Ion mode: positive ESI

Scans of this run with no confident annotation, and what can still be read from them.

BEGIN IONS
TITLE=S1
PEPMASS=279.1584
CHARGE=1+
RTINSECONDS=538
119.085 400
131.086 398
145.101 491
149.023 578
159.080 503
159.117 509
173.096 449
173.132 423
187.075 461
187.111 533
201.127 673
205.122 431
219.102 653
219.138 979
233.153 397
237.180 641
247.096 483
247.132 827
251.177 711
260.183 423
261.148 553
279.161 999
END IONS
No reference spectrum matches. No formula scored well. Small ions: 173.132 C13H17+, 159.117 C12H15+, 131.086 C10H11+, 119.085 C9H11+.

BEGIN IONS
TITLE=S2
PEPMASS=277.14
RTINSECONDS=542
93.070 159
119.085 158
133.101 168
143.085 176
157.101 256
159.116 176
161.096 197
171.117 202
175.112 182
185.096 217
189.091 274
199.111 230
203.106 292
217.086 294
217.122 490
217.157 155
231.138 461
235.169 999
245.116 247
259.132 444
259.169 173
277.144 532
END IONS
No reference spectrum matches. No formula scored well. Small ions: 119.085 C9H11+, 93.070 C7H9+.

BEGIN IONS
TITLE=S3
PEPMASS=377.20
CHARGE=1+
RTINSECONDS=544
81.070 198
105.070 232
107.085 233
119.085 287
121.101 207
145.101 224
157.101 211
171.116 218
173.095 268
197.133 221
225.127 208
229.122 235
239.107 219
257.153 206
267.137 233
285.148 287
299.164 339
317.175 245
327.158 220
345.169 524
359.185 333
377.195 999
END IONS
Reads as calcium adduct ion (CaC17H36NO3Cl+). Confidence 0.51.

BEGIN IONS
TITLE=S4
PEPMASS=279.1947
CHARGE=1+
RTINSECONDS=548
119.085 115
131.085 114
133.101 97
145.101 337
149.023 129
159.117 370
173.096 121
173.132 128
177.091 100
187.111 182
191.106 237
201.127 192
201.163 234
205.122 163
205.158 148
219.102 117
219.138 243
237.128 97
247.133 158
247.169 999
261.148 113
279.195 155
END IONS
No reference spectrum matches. No formula scored well. Small ions: 173.132 C13H17+, 159.117 C12H15+, 131.085 C10H11+, 119.085 C9H11+.

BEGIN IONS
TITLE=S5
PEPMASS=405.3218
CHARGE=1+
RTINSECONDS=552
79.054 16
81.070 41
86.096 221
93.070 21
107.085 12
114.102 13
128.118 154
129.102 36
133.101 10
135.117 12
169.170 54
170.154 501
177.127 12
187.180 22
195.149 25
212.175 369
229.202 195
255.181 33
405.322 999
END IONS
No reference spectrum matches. No formula scored well. Small ions: 170.154 C10H20NO+, 169.170 C10H21N2+, 129.102 C6H13N2O+, 128.118 C6H14N3+, 86.096 C5H12N+, 81.070 C6H9+. Commonly read as 86.096 (leucine or isoleucine immonium), though other structures fit.

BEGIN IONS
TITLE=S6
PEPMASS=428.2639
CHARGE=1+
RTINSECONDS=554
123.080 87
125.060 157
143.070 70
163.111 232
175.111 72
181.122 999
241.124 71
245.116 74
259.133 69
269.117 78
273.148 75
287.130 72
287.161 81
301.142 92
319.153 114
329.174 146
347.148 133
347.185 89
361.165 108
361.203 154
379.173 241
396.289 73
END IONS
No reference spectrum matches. No formula scored well. Small ions: 163.111 C11H15O+, 143.070 C7H11O3+, 125.060 C7H9O2+, 123.080 C8H11O+.

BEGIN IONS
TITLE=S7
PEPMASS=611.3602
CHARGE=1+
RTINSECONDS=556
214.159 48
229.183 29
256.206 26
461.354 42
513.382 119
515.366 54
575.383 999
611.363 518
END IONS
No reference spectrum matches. No formula scored well.

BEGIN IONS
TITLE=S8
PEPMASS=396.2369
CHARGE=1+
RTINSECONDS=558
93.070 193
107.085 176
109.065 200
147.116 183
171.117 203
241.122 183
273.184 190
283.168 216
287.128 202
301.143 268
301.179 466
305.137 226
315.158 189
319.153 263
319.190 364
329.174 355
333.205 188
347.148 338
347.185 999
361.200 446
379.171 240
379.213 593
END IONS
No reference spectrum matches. No formula scored well. Small ions: 171.117 C13H15+, 109.065 C7H9O+, 107.085 C8H11+, 93.070 C7H9+.

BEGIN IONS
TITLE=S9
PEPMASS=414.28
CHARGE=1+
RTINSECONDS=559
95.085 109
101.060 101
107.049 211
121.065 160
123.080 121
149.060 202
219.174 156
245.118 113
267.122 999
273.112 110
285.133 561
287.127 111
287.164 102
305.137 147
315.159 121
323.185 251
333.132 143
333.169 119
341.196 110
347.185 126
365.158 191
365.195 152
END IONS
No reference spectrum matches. No formula scored well. Small ions: 123.080 C8H11O+, 121.065 C8H9O+, 107.049 C7H7O+, 101.060 C5H9O2+, 95.085 C7H11+.

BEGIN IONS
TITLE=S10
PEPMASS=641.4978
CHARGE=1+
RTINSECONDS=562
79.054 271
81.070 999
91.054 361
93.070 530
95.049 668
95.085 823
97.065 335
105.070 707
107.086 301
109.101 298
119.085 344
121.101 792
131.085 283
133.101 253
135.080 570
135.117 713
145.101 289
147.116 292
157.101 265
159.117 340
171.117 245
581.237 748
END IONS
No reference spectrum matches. No formula scored well. Small ions: 171.117 C13H15+, 159.117 C12H15+, 157.101 C12H13+, 147.116 C11H15+, 135.117 C10H15+, 135.080 C9H11O+, 131.085 C10H11+, 121.101 C9H13+, 119.085 C9H11+, 109.101 C8H13+, 107.086 C8H11+, 105.070 C8H9+, 97.065 C6H9O+, 95.085 C7H11+, 95.049 C6H7O+, 93.070 C7H9+, 91.054 C7H7+, 81.070 C6H9+, 79.054 C6H7+. Commonly read as 91.054 (benzyl or tropylium), though other structures fit.

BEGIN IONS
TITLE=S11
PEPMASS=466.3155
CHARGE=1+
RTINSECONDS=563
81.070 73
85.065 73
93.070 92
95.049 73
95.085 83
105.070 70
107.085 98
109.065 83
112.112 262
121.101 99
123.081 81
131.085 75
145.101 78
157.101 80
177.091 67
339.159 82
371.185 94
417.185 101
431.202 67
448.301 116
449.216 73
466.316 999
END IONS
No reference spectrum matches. No formula scored well. Small ions: 157.101 C12H13+, 131.085 C10H11+, 123.081 C8H11O+, 121.101 C9H13+, 112.112 C7H14N+, 109.065 C7H9O+, 107.085 C8H11+, 105.070 C8H9+, 95.085 C7H11+, 95.049 C6H7O+, 93.070 C7H9+, 85.065 C5H9O+, 81.070 C6H9+.

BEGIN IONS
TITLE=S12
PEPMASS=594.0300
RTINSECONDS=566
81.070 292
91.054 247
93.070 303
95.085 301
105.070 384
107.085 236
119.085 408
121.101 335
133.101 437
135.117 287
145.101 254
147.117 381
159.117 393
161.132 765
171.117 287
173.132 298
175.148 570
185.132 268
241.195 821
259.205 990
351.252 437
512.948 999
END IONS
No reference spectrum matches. No formula scored well. Small ions: 173.132 C13H17+, 171.117 C13H15+, 161.132 C12H17+, 159.117 C12H15+, 147.117 C11H15+, 135.117 C10H15+, 121.101 C9H13+, 119.085 C9H11+, 107.085 C8H11+, 105.070 C8H9+, 95.085 C7H11+, 93.070 C7H9+, 91.054 C7H7+, 81.070 C6H9+. Commonly read as 91.054 (benzyl or tropylium), though other structures fit.

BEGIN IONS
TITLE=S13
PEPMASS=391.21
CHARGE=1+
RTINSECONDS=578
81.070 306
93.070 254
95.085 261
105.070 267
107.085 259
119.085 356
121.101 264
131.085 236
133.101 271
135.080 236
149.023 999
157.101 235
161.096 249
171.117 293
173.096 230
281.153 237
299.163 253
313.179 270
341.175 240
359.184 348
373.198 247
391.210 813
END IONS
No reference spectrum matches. No formula scored well. Small ions: 171.117 C13H15+, 157.101 C12H13+, 135.080 C9H11O+, 131.085 C10H11+, 121.101 C9H13+, 119.085 C9H11+, 107.085 C8H11+, 105.070 C8H9+, 95.085 C7H11+, 93.070 C7H9+, 81.070 C6H9+.

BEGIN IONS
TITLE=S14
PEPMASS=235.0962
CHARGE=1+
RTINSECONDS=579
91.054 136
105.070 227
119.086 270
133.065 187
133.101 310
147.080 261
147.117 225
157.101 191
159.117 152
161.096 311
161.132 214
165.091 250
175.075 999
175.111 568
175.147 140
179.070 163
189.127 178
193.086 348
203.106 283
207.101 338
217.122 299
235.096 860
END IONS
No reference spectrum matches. No formula scored well. Small ions: 159.117 C12H15+, 157.101 C12H13+, 147.117 C11H15+, 119.086 C9H11+, 105.070 C8H9+, 91.054 C7H7+.

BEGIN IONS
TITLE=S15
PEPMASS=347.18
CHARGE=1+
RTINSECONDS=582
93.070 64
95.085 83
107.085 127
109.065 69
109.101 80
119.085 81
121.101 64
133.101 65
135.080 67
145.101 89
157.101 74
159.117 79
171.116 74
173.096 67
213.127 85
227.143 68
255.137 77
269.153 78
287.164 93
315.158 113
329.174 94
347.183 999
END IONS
Reads as calcium adduct ion (CaC15H33NO3S+). Confidence 0.50.

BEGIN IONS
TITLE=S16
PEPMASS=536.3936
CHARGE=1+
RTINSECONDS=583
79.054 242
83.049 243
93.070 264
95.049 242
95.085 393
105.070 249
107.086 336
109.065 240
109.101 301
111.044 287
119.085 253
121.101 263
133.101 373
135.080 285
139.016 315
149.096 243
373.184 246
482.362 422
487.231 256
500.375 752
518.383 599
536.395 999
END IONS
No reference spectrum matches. No formula scored well. Small ions: 149.096 C10H13O+, 135.080 C9H11O+, 121.101 C9H13+, 119.085 C9H11+, 111.044 C6H7O2+, 109.101 C8H13+, 109.065 C7H9O+, 107.086 C8H11+, 105.070 C8H9+, 95.085 C7H11+, 95.049 C6H7O+, 93.070 C7H9+, 83.049 C5H7O+, 79.054 C6H7+.

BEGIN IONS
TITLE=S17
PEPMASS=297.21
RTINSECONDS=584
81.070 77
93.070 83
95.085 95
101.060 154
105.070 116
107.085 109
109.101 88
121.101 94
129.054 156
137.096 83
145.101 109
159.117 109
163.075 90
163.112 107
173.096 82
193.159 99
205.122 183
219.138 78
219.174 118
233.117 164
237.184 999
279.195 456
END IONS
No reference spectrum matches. No formula scored well. Small ions: 121.101 C9H13+, 109.101 C8H13+, 107.085 C8H11+, 105.070 C8H9+, 95.085 C7H11+, 93.070 C7H9+, 81.070 C6H9+.

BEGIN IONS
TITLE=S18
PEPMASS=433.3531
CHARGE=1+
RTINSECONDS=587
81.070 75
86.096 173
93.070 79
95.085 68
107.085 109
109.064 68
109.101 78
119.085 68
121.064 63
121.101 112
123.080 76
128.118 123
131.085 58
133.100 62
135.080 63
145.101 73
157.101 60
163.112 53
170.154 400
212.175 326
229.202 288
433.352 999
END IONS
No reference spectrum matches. No formula scored well. Small ions: 170.154 C10H20NO+, 163.112 C11H15O+, 157.101 C12H13+, 135.080 C9H11O+, 131.085 C10H11+, 128.118 C6H14N3+, 123.080 C8H11O+, 121.101 C9H13+, 121.064 C8H9O+, 119.085 C9H11+, 109.101 C8H13+, 109.064 C7H9O+, 107.085 C8H11+, 95.085 C7H11+, 93.070 C7H9+, 86.096 C5H12N+, 81.070 C6H9+. Commonly read as 86.096 (leucine or isoleucine immonium), though other structures fit.

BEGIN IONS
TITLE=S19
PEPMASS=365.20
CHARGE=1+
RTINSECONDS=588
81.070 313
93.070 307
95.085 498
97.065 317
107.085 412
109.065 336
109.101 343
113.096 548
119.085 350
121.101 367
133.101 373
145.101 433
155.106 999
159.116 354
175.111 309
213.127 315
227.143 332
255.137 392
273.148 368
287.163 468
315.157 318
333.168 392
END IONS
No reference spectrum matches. No formula scored well. Small ions: 159.116 C12H15+, 155.106 C9H15O2+, 121.101 C9H13+, 119.085 C9H11+, 113.096 C7H13O+, 109.101 C8H13+, 109.065 C7H9O+, 107.085 C8H11+, 97.065 C6H9O+, 95.085 C7H11+, 93.070 C7H9+, 81.070 C6H9+.

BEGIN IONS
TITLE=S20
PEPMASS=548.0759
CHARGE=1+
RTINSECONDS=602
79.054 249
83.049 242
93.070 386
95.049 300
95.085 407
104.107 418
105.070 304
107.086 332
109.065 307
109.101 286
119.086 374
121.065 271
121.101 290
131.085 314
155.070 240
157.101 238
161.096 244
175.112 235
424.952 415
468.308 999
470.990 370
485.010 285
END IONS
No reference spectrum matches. No formula scored well. Small ions: 157.101 C12H13+, 155.070 C8H11O3+, 131.085 C10H11+, 121.101 C9H13+, 121.065 C8H9O+, 119.086 C9H11+, 109.101 C8H13+, 109.065 C7H9O+, 107.086 C8H11+, 105.070 C8H9+, 104.107 C5H14NO+, 95.085 C7H11+, 95.049 C6H7O+, 93.070 C7H9+, 83.049 C5H7O+, 79.054 C6H7+. Commonly read as 104.107 (choline), though other structures fit.

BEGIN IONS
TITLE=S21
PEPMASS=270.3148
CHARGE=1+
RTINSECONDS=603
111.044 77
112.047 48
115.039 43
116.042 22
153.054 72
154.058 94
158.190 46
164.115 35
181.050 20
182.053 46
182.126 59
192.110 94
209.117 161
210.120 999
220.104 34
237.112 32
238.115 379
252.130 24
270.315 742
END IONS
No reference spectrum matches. No formula scored well.

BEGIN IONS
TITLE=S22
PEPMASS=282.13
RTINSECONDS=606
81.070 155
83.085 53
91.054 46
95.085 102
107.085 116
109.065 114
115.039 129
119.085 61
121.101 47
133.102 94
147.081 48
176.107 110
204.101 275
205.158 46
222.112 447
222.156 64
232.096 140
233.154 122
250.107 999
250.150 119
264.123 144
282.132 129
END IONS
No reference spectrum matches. No formula scored well. Small ions: 119.085 C9H11+, 115.039 C5H7O3+, 109.065 C7H9O+, 107.085 C8H11+, 95.085 C7H11+, 83.085 C6H11+, 81.070 C6H9+.
